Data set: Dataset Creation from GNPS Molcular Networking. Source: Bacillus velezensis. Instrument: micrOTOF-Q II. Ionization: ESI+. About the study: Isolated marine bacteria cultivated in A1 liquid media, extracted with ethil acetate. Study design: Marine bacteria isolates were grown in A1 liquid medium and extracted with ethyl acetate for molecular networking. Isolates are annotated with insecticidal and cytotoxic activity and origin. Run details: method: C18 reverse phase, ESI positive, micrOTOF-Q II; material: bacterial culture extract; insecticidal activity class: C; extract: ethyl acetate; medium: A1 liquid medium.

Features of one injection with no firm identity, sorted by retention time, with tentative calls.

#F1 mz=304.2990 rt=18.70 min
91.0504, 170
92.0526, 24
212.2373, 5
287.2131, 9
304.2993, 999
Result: The ion is C21H38N+.

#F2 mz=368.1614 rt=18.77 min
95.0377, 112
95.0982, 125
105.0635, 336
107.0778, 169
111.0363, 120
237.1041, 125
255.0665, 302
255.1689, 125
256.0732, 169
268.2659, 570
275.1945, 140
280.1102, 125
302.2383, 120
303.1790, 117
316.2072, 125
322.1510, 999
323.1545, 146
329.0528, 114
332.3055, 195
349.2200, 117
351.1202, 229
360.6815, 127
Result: Tentative composition C20H22N3O4+.

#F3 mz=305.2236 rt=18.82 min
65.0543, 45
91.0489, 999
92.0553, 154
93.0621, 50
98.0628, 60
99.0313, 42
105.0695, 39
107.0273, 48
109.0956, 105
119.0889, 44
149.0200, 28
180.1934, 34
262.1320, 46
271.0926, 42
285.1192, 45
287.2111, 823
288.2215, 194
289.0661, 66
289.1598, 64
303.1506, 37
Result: Precursor loses H2O to 287.2111. Tentative formulas, best first: C18H29N2O2+ 0.89. Top candidate: [M+H]+ of C18H28N2O2. If C18H29N2O2+: fragments: 287.2111 C18H27N2O+, 91.0489 C2H7N2O2+. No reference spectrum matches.

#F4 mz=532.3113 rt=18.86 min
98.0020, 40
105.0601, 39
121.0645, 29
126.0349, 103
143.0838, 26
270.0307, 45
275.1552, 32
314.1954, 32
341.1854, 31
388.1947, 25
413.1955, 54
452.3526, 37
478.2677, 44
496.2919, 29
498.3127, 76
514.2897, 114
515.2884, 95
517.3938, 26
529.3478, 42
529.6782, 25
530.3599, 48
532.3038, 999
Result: Precursor loses 2 H2O to 496.2919, SO3 to 452.3526. No formula scored well. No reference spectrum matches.

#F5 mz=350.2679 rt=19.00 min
105.0686, 11 "C8H9+"
106.0808, 8
110.0601, 207 "C6H8NO+"
111.0615, 23
123.0601, 8
136.0759, 17 "C8H10NO+"
151.0892, 12
182.0826, 13
197.1132, 8
286.1905, 7
288.0685, 17
289.0952, 15
306.0876, 13
316.0812, 10
317.1938, 10
319.1027, 7
324.2493, 8
331.1099, 8
334.0900, 7
335.1217, 9
348.3358, 11
350.2667, 999 "C21H36NO3+ precursor"
Result: Tentative composition C21H36NO3+.

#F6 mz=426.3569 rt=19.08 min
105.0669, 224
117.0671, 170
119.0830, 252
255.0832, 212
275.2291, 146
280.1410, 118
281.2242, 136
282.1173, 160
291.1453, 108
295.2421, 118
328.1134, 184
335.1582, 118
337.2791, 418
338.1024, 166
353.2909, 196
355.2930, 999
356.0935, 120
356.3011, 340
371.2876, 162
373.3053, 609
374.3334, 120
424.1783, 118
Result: Tentative composition C25H48NO4+. Much of the strong signal is not assigned to this ion.

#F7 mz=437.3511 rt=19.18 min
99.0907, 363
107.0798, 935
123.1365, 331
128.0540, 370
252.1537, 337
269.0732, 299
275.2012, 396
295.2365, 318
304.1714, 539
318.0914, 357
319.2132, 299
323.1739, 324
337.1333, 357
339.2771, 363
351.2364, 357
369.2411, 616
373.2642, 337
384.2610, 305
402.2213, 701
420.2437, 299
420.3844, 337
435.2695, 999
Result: Fragments with one fitting formula: 99.0907 C5H11N2+. No formula scored well. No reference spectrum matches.

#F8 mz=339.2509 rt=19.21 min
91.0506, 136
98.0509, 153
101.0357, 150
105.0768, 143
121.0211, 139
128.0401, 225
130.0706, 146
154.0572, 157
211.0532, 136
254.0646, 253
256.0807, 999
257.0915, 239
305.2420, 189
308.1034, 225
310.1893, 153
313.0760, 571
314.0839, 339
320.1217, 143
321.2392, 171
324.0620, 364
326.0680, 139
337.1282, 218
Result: Precursor loses H2O to 321.2392. No formula scored well. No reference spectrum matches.
